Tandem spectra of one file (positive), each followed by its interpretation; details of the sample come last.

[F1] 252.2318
High, >30%: m/z 81.0701 [C6H9+] / 95.0855 [C7H11+] / 217.1953 [C16H25+ loss of H2O + NH3] / 235.0531
Mid, 10-30%: m/z 83.0857 [C6H11+] / 93.0700 [C7H9+] / 97.1012 [C7H13+] / 109.1012 [C8H13+] / 119.0855 [C9H11+] / 121.1012 [C9H13+] / 123.1169 [C9H15+] / 133.1012 [C10H13+] / 135.1168 [C10H15+] / 137.1325 [C10H17+] / 147.1168 / 151.1483 [C11H19+] / 161.1325 / 235.2056 [C16H27O+ loss of NH3] / 252.2319 [C16H30NO+ (precursor)]
Low, <10%: m/z 79.0544 [C6H7+] / 91.0542 [C7H7+] / 97.0649 [C6H9O+] / 100.0756 [C5H10NO+] / 105.0699 [C8H9+] / 107.0855 [C8H11+] / 114.0914 [C6H12NO+] / 128.1070 [C7H14NO+] / 175.1480 [C13H19+ loss of C3H11NO]
Result: Composition C16H30NO+; not identified further. Retention time: 10.5 min.

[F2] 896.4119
High, >30%: m/z 155.0703 [C8H11O3+]
Mid, 10-30%: m/z 87.0441 [C4H7O2+] / 173.0809 [C8H13O4+] / 241.1071 [C12H17O5+] / 259.1174 [C12H19O6+] / 345.1546 [C16H25O8+]
Low, <10%: m/z 105.0545 / 191.0914 / 277.1278 / 327.1434 / 363.1652 / 431.1912 / 447.3458 / 517.2275
Result: [M+NH4]+ of C40H62O21, probably CC(O)CC(=O)OC(C)CC(=O)OC(C)CC(=O)OC(C)CC(=O)OC(C)CC(=O)OC(C)CC(=O)OC(C)CC(=O)OC(C)CC(=O)OC(C)CC(=O)OC(C)CC(=O)O. Retention time: 10.5 min.
Candidates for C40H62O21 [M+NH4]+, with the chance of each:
CC(O)CC(=O)OC(C)CC(=O)OC(C)CC(=O)OC(C)CC(=O)OC(C)CC(=O)OC(C)CC(=O)OC(C)CC(=O)OC(C)CC(=O)OC(C)CC(=O)OC(C)CC(=O)O: 0.71
other: 0.29

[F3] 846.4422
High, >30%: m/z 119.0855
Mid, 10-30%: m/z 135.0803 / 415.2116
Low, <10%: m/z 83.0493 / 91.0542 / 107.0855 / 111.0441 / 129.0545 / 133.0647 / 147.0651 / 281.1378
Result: Small ions: 119.0855 C9H11+, 107.0855 C8H11+. Retention time: 10.5 min.

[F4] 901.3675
High, >30%: m/z 195.0628 [C8H12NaO4+] / 281.0992 [C12H18NaO6+] / 367.1366 [C16H24NaO8+] / 901.3684 [C40H62NaO21+ (precursor)]
Mid, 10-30%: m/z 213.0734 [C8H14NaO5+] / 299.1096 [C12H20NaO7+] / 385.1473 / 453.1732 / 539.2100
Low, <10%: m/z 109.0259 / 127.0365 / 437.1929 / 471.1836 / 557.2206 / 625.2469 / 643.2581 / 711.2829 / 729.2943 / 797.3209 / 815.3302
Result: [M+Na]+ of C40H62O21, probably CC(O)CC(=O)OC(C)CC(=O)OC(C)CC(=O)OC(C)CC(=O)OC(C)CC(=O)OC(C)CC(=O)OC(C)CC(=O)OC(C)CC(=O)OC(C)CC(=O)OC(C)CC(=O)O. Class: Carboxylic acids and derivatives. Retention time: 10.5 min.
Candidates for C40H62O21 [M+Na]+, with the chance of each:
CC(O)CC(=O)OC(C)CC(=O)OC(C)CC(=O)OC(C)CC(=O)OC(C)CC(=O)OC(C)CC(=O)OC(C)CC(=O)OC(C)CC(=O)OC(C)CC(=O)OC(C)CC(=O)O: 0.77
other: 0.23

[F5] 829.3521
High, >30%: m/z 195.0628 [C8H12NaO4+] / 281.0992 [C12H18NaO6+] / 829.3472 [C37H58NaO19+ (precursor)]
Mid, 10-30%: m/z 295.1143 [C13H20NaO6+] / 367.1370 / 437.1943 / 453.1740
Low, <10%: m/z 119.0856 / 184.0735 / 209.0777 [C9H14NaO4+] / 213.0738 [C8H14NaO5+] / 227.0894 [C9H16NaO5+] / 299.1101 [C12H20NaO7+] / 313.1244 [C13H22NaO7+] / 367.1827 / 381.1524 / 399.1649 / 438.1962 / 467.1884 [C21H32NaO10+] / 485.2004 / 539.2083 [C24H36NaO12+] / 553.2270 / 571.2368 / 625.2473 / 639.2655 / 657.2733 / 725.3026 / 743.3134
Result: Best ion formula, uncertain: C37H58NaO19+. Another ion of the same compound would help confirm this. Retention time: 10.5 min.

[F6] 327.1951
High, >30%: m/z 159.0805 [C11H11O+] / 185.0961 [C13H13O+] / 267.1740 [C19H23O+ loss of C2H4O2] / 327.1951 [C21H27O3+ (precursor)]
Mid, 10-30%: m/z 211.1117 [C15H15O+] / 252.1507 [C18H20O+•]
Low, <10%: m/z 81.0699 / 91.0541 / 95.0855 / 107.0855 / 129.0696 / 131.0854 / 145.0648 / 149.0962 / 157.1013 [C12H13+] / 161.0961 / 169.1010 / 183.1167 / 197.0960 [C14H13O+] / 197.1324 / 225.1278 / 237.1270 / 239.1795 / 249.1634 / 295.1682
Result: Best ion formula, uncertain: C21H27O3+. Retention time: 10.5 min.
Candidates, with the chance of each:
C#CCOc1ccc2c(c1)C1(C)CCCC(C)(C(=O)OC)C1CC2 as [M+H]+: 0.07
Benthaminin 1, COC(=O)C1(C)CCCC2(C)c3cc4occc4c(C)c3CCC12 as [M+H]+: 0.06
C=C(C)c1ccc2c(c1)C(=O)CC1C(C)(C(=O)OC)CCCC21C as [M+H]+ (in silico): 0.06
Methyl 15-hydroxy-7-oxodehydroabietate, COC(=O)C1(C)CCCC2(C)c3ccc(C(C)(C)O)cc3C(=O)CC12 as [M+H-H2O]+: 0.06
COC(=O)C1(C)CCCC2(C)c3ccc(C=CC=O)cc3CCC12 as [M+H]+: 0.04
other: 0.71

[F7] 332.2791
High, >30%: m/z 95.0856 [C7H11+] / 135.1168 [C10H15+] / 149.0598 / 191.1795
Mid, 10-30%: m/z 83.0857 [C6H11+] / 93.0699 [C7H9+] / 97.0648 [C6H9O+] / 107.0856 [C8H11+] / 109.1012 [C8H13+] / 121.1012 [C9H13+] / 149.1325 [C11H17+] / 153.1274 [C10H17O+] / 279.2311 [C18H31O2+ loss of 2 H2O + NH3]
Low, <10%: m/z 81.0701 [C6H9+] / 91.0543 [C7H7+] / 97.1011 / 105.0336 [C7H5O+] / 107.0702 / 119.0856 [C9H11+] / 123.1169 [C9H15+] / 125.0961 [C8H13O+] / 151.1482 [C11H19+] / 209.1905 / 251.2004 [C16H27O2+ loss of C2H11NO2] / 279.1956 / 314.2831 / 315.1566 / 315.1977
Result: Best ion formula, uncertain: C18H38NO4+. Retention time: 10.6 min.
Candidates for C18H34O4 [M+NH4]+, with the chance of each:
CC(C)CC(C)(C#CC(C)(CC(C)C)OCCO)OCCO: 0.20
other: 0.80

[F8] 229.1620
High, >30%: m/z 229.1621 [C13H25OS+ (precursor)]
Mid, 10-30%: m/z 95.0855 [C7H11+] / 109.1013 [C8H13+] / 123.1169 [C9H15+]
Low, <10%: m/z 77.0058 [C2H5OS+] / 81.0700 [C6H9+] / 83.0856 [C6H11+] / 87.0264 [C4H7S+] / 91.0213 [C3H7OS+] / 93.0699 [C7H9+] / 97.1012 [C7H13+] / 105.0370 [C4H9OS+] / 105.0698 [C8H9+] / 107.0855 [C8H11+] / 111.1170 [C8H15+] / 119.0528 [C5H11OS+] / 119.0859 [C9H11+] / 121.1013 [C9H13+] / 125.1322 [C9H17+] / 137.1324 [C10H17+ loss of C3H8OS] / 143.0856 / 145.1010 / 173.0972 / 175.1482 [C13H19+ loss of H6OS] / 179.1795 [C13H23+ loss of H2OS] / 185.1325 / 211.1486 / 212.0654
Result: Likely formula C13H24OS ([M+H]+, ion C13H25OS+). Retention time: 10.6 min.
